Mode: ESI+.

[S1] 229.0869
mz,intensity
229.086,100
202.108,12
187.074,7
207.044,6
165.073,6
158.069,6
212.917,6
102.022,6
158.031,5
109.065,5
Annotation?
Ion formula probably C14H13O3+. Observed at 249 s.

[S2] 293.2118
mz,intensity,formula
275.201,100,C18H27O2+ (loss of H2O)
293.213,20,C18H29O3+ (precursor)
149.099,17,
118.075,14,
252.069,13,
257.198,13,
131.088,13,
83.085,12,C6H11+
279.923,12,
149.132,11,C11H17+
Annotation?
Ion formula probably C18H29O3+. Observed at 247 s.

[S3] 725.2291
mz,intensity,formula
419.135,100,C21H23O9+
725.229,35,
389.087,32,C19H17O9+
420.138,20,
404.114,11,
419.078,6,
611.210,5,C32H35O12+
585.340,5,
177.055,5,C10H9O3+
328.056,4,
Identity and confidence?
Tentatively Natsudaidain 3-(4-O-3-hydroxy-3-methylglutaroylglucoside), COc1ccc(-c2oc3c(OC)c(OC)c(OC)c(OC)c3c(=O)c2OC2OC(CO)C(OC(=O)CC(C)(O)CC(=O)O)C(O)C2O)cc1OC or a related isomer (C33H40O18, [M+H]+). Likely class: Flavonoids. Observed at 245 s.
Ranked candidates for C33H40O18 [M+H]+: Natsudaidain 3-(4-O-3-hydroxy-3-methylglutaroylglucoside), COc1ccc(-c2oc3c(OC)c(OC)c(OC)c(OC)c3c(=O)c2OC2OC(CO)C(OC(=O)CC(C)(O)CC(=O)O)C(O)C2O)cc1OC, p=43% | COc1ccc(-c2oc3c(OC)c(OC)c(OC)c(OC)c3c(=O)c2OC2OC(COC(=O)CC(C)(O)CC(=O)O)C(O)C(O)C2O)cc1OC, p=36% | something else, p=21%

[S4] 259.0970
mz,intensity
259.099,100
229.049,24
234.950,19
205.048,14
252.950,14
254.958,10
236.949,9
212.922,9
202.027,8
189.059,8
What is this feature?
Ion formula probably C15H15O4+. Observed at 239 s.

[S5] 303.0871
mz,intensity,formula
303.087,100,C16H15O6+ (precursor)
153.020,48,C7H5O4+
177.056,23,C10H9O3+
271.939,5,
301.164,5,
154.023,5,
137.064,4,
223.069,4,
252.951,4,
248.056,4,
What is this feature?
Likely formula C16H14O6 ([M+H]+, ion C16H15O6+). Observed at 243 s.
Ranked candidates for C16H14O6 [M+H]+: COc1ccc(C=CC(=O)c2c(O)cc(O)cc2O)cc1O, p=8% | COc1ccc(O)c(C=CC(=O)c2c(O)cc(C)oc2=O)c1, p=6% | something else, p=86%

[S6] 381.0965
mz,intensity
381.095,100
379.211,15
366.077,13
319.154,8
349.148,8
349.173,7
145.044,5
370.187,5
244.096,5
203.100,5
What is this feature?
Ion formula probably C19H18NaO7+. This scan alone may not settle the call. Observed at 242 s.

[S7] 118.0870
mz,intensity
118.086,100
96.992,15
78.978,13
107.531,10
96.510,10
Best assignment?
Ion formula probably C5H12NO2+. This scan alone may not settle the call. Observed at 247 s.

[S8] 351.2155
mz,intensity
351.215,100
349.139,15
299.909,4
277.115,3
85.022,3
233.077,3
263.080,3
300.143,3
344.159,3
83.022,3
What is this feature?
The ion is C18H32NaO5+. Another ion of the same compound would help confirm this. Observed at 247 s.

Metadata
Source: Citrus sinensis
Mass spectrometer: maXis 4G
Preparation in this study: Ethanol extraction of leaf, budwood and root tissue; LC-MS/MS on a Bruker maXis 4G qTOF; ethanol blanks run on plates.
Setting: orchard grove
Genotype: rootstock Swingle
Disease rating: 1
Material: Budwood
Extract: ethanol
Strain: Hamlin scion
Health: Survivor
Title: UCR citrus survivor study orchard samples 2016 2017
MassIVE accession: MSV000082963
